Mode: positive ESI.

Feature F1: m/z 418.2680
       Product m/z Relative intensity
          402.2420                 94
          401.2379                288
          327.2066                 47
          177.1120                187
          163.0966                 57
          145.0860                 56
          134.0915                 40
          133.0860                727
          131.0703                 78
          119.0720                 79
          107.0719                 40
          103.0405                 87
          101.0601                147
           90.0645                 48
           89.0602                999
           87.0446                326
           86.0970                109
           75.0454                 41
Best ion formula, uncertain: C17H40NO10+. This scan alone may not settle the call. Estimated probability 0.73. Retention 110 s.
Peak formulas, by exact mass: 87.0446: C4H7O2+; 89.0602: C4H9O2+; 101.0601: C5H9O2+; 131.0703: C6H11O3+; 145.0860: C7H13O3+; 163.0966: C7H15O4+; 401.2379: C17H37O10+ (NH3 lost)

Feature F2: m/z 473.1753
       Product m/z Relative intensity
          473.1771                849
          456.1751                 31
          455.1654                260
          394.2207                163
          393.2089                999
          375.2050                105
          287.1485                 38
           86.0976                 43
C16H35NaO12P+; most likely C16H35O12P as [M+Na]+. No structure assigned. Estimated probability 0.82. Retention 84 s.
Candidates for C16H35O12P [M+Na]+, with the chance of each: O=P(O)(O)OCCOCCOCCOCCOCCOCCOCCOCCO (in silico): 0.19; something else: 0.81
Peak formulas, by exact mass: 393.2089: C16H34NaO9+ (HPO3 lost); 455.1654: C16H33NaO11P+ (H2O lost); 473.1771: C16H35NaO12P+ (precursor)

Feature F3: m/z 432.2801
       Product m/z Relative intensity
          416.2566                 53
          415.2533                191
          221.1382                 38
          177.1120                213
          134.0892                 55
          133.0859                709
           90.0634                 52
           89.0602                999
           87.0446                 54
Likely Nonaethylene glycol, OCCOCCOCCOCCOCCOCCOCCOCCOCCO (C18H38O10, [M+NH4]+). Estimated probability 0.88. Retention 125 s.
Candidates for C18H38O10 [M+NH4]+, with the chance of each: Nonaethylene glycol, OCCOCCOCCOCCOCCOCCOCCOCCOCCO: 0.88; something else: 0.12
Peak formulas, by exact mass: 87.0446: C4H7O2+; 89.0602: C4H9O2+ (*CCOCCO); 415.2533: C18H39O10+ (NH3 lost)

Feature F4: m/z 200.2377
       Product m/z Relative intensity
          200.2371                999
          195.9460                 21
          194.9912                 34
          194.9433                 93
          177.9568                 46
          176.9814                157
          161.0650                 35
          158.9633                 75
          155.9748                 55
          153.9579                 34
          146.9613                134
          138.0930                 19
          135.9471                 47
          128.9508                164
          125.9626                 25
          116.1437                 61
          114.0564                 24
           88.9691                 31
Likely inorganic or metal-containing ion. Estimated probability 0.80. Retention 90 s.

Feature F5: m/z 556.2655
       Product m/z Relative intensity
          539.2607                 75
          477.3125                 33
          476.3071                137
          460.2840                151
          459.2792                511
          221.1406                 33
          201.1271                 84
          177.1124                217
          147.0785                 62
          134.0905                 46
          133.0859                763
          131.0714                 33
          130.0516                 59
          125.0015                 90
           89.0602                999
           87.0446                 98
Tentatively O=S(=O)(O)OCCOCCOCCOCCOCCOCCOCCOCCOCCOCCO (C20H42O14S, [M+NH4]+). Estimated probability 0.63. Retention 123 s.
Candidates for C20H42O14S [M+NH4]+, with the chance of each: O=S(=O)(O)OCCOCCOCCOCCOCCOCCOCCOCCOCCOCCO: 0.63; something else: 0.37
Peak formulas, by exact mass: 87.0446: C4H7O2+; 89.0602: C4H9O2+; 201.1271: C14H17O+; 459.2792: C20H43O11+ (H3NO3S lost)

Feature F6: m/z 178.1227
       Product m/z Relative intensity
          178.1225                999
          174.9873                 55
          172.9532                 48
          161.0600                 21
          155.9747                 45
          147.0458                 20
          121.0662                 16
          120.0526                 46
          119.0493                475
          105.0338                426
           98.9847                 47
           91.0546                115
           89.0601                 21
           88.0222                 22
Best ion formula, uncertain: C11H16NO+. Estimated probability 0.87. Retention 89 s.
Peak formulas, by exact mass: 91.0546: C7H7+ (C4H9NO lost); 105.0338: C7H5O+ (C4H11N lost); 119.0493: C8H7O+ (C3H9N lost); 178.1225: C11H16NO+ (precursor)

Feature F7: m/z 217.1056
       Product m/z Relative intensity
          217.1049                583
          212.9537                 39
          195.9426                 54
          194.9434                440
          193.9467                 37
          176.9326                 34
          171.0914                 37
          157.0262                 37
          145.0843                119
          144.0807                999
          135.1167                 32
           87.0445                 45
Likely inorganic or metal-containing ion. This scan alone may not settle the call. Estimated probability 0.78. Retention 90 s.

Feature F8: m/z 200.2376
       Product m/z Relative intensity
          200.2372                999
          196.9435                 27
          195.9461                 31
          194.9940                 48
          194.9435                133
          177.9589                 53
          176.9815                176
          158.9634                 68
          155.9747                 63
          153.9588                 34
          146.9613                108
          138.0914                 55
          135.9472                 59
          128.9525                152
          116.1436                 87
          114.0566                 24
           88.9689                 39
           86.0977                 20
Likely inorganic or metal-containing ion. Estimated probability 0.80. Retention 85 s.

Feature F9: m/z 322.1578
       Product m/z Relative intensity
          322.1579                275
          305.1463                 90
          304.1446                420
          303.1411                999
Best ion formula, uncertain: C19H20N3O2+. Retention 90 s.

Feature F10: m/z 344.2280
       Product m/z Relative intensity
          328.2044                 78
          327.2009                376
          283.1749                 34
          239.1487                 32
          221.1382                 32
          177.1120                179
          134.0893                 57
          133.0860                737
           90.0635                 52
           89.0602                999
Likely heptaethylene glycol, OCCOCCOCCOCCOCCOCCOCCO (C14H30O8, [M+NH4]+). Estimated probability 0.82. Retention 105 s.
Candidates for C14H30O8 [M+NH4]+, with the chance of each: heptaethylene glycol, OCCOCCOCCOCCOCCOCCOCCO: 0.82; something else: 0.18
Peak formulas, by exact mass: 89.0602: C4H9O2+ (*CCOCCO); 327.2009: C14H31O8+ (NH3 lost)

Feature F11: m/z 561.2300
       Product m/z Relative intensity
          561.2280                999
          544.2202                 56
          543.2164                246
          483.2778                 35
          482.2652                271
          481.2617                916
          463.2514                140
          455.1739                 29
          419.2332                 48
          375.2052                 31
C20H43NaO14P+; most likely C20H43O14P as [M+Na]+. No structure assigned. Estimated probability 0.80. Retention 118 s.
Candidates for C20H43O14P [M+Na]+, with the chance of each: O=P(O)(O)OCCOCCOCCOCCOCCOCCOCCOCCOCCOCCO (in silico): 0.16; something else: 0.84
Peak formulas, by exact mass: 463.2514: C20H40NaO10+ (H3PO4 lost); 481.2617: C20H42NaO11+ (HPO3 lost); 543.2164: C20H41NaO13P+ (H2O lost); 561.2280: C20H43NaO14P+ (precursor)

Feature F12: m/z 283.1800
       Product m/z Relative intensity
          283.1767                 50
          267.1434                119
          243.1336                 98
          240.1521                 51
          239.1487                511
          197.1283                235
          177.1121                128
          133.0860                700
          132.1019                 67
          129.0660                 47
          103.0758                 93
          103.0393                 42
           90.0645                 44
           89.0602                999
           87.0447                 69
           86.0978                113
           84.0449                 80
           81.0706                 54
By mass alone: 89.0602 C4H9O2+, 84.0449 C4H6NO+, 81.0706 C6H9+. Commonly read as 89.0602 (polyethylene glycol unit), though other structures fit. Retention 106 s.

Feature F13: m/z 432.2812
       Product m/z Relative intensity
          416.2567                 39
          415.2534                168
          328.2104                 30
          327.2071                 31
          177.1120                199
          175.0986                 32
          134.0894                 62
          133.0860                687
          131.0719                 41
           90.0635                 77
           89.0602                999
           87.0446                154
Likely Nonaethylene glycol, OCCOCCOCCOCCOCCOCCOCCOCCOCCO (C18H38O10, [M+NH4]+). Estimated probability 0.87. Retention 136 s.
Candidates for C18H38O10 [M+NH4]+, with the chance of each: Nonaethylene glycol, OCCOCCOCCOCCOCCOCCOCCOCCOCCO: 0.87; something else: 0.13
Peak formulas, by exact mass: 87.0446: C4H7O2+; 89.0602: C4H9O2+ (*CCOCCO); 415.2534: C18H39O10+ (NH3 lost)

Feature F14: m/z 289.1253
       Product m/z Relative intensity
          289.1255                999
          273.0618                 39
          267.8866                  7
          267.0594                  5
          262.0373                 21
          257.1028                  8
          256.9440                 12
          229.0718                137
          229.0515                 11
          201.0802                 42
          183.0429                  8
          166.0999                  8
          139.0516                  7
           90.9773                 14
Composition C11H22NaO7+; not identified further. Another ion of the same compound would help confirm this. Retention 94 s.

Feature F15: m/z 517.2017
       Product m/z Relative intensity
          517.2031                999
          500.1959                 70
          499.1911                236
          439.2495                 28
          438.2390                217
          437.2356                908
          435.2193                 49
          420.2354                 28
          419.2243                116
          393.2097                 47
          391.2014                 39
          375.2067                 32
C18H39NaO13P+; most likely C18H39O13P as [M+Na]+. No structure assigned. Estimated probability 0.88. Retention 103 s.
Candidates for C18H39O13P [M+Na]+, with the chance of each: O=P(O)(O)OCCOCCOCCOCCOCCOCCOCCOCCOCCO (in silico): 0.16; something else: 0.84
Peak formulas, by exact mass: 393.2097: C16H34NaO9+; 419.2243: C18H36NaO9+ (H3PO4 lost); 435.2193: C18H36NaO10+ (H3O3P lost); 437.2356: C18H38NaO10+ (HPO3 lost); 499.1911: C18H37NaO12P+ (H2O lost); 517.2031: C18H39NaO13P+ (precursor)

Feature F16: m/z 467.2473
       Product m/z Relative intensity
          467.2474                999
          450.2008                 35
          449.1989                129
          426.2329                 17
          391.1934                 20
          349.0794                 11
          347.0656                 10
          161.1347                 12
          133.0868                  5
Composition C19H40NaO11+; not identified further. Another ion of the same compound would help confirm this. Retention 122 s.

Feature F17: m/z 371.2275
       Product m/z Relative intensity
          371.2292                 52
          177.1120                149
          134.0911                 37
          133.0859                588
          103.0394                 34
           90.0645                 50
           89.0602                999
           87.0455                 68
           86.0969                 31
Likely Octaethylene glycol, OCCOCCOCCOCCOCCOCCOCCOCCO (C16H34O9, [M+H]+). Class: Organooxygen compounds. Estimated probability 0.76. Retention 124 s.
Candidates for C16H34O9 [M+H]+, with the chance of each: Octaethylene glycol, OCCOCCOCCOCCOCCOCCOCCOCCO: 0.76; something else: 0.24
Peak formulas, by exact mass: 89.0602: C4H9O2+ (*CCOCCO); 371.2292: C16H35O9+ (precursor)

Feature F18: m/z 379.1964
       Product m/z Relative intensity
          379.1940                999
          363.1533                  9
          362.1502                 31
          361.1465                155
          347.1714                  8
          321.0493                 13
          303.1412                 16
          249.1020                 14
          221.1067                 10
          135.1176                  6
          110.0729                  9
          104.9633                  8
Best ion formula, uncertain: C15H32NaO9+. Another ion of the same compound would help confirm this. Retention 101 s.

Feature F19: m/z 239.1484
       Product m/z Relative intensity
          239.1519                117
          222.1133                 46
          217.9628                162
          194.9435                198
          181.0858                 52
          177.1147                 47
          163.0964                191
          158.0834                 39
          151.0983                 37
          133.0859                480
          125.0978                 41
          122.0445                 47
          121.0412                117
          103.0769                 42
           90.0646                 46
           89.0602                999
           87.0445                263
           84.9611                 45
Tentatively pentaethylene glycol, OCCOCCOCCOCCOCCO (C10H22O6, [M+H]+). Class: Organooxygen compounds. Estimated probability 0.54. Retention 95 s.
Candidates for C10H22O6 [M+H]+, with the chance of each: pentaethylene glycol, OCCOCCOCCOCCOCCO: 0.54; something else: 0.46
Peak formulas, by exact mass: 87.0445: C4H7O2+; 89.0602: C4H9O2+; 163.0964: C7H15O4+ (C3H8O2 lost); 239.1519: C10H23O6+ (precursor)

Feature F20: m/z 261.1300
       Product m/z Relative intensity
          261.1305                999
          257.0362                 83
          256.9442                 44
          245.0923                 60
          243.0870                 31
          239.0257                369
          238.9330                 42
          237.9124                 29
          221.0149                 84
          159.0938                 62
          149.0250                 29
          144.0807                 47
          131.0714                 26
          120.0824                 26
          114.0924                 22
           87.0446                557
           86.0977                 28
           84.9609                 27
Composition C10H22NaO6+; not identified further. Another ion of the same compound would help confirm this. Retention 84 s.

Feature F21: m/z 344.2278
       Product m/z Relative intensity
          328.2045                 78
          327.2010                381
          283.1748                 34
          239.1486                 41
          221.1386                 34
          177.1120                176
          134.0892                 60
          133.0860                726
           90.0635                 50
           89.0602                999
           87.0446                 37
Likely heptaethylene glycol, OCCOCCOCCOCCOCCOCCOCCO (C14H30O8, [M+NH4]+). Estimated probability 0.82. Retention 111 s.
Candidates for C14H30O8 [M+NH4]+, with the chance of each: heptaethylene glycol, OCCOCCOCCOCCOCCOCCOCCO: 0.82; something else: 0.18
Peak formulas, by exact mass: 89.0602: C4H9O2+ (*CCOCCO); 239.1486: C10H23O6+ (*OCCOCCOCCOCCOCCO); 327.2010: C14H31O8+ (NH3 lost)

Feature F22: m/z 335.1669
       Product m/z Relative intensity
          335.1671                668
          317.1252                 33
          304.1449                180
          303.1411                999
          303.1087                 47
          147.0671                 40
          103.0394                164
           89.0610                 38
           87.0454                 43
Losses from the precursor: CH4O to 303.1411. By mass alone: 103.0394 C4H7O3+. Retention 106 s.

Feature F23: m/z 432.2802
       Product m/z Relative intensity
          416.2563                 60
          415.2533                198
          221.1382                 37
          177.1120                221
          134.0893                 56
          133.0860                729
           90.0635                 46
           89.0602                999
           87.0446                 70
Likely Nonaethylene glycol, OCCOCCOCCOCCOCCOCCOCCOCCOCCO (C18H38O10, [M+NH4]+). Class: Organooxygen compounds. Estimated probability 0.88. Retention 131 s.
Candidates for C18H38O10 [M+NH4]+, with the chance of each: Nonaethylene glycol, OCCOCCOCCOCCOCCOCCOCCOCCOCCO: 0.88; something else: 0.12
Peak formulas, by exact mass: 87.0446: C4H7O2+; 89.0602: C4H9O2+ (*CCOCCO); 415.2533: C18H39O10+ (NH3 lost)

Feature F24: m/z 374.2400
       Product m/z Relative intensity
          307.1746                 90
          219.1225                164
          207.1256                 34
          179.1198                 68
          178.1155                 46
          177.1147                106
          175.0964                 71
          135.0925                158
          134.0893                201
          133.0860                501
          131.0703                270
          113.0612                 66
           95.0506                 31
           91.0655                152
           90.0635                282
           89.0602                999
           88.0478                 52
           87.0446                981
By mass alone: 89.0602 C4H9O2+, 87.0446 C4H7O2+. Commonly read as 89.0602 (polyethylene glycol unit), though other structures fit. Retention 117 s.

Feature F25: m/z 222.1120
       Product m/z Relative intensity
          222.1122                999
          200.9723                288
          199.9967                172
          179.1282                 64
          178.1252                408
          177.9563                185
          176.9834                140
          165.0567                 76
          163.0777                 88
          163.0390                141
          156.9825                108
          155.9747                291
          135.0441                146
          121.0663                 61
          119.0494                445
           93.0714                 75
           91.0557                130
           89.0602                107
Composition C12H16NO3+; not identified further. Retention 88 s.

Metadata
Sample origin: Homo sapiens
Acquired on: Q Exactive
Preparation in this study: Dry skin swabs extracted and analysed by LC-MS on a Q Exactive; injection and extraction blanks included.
Sample: material: skin swab, left hip (dry swab); clinical group: pre rupture; time: 0 days since placement
Data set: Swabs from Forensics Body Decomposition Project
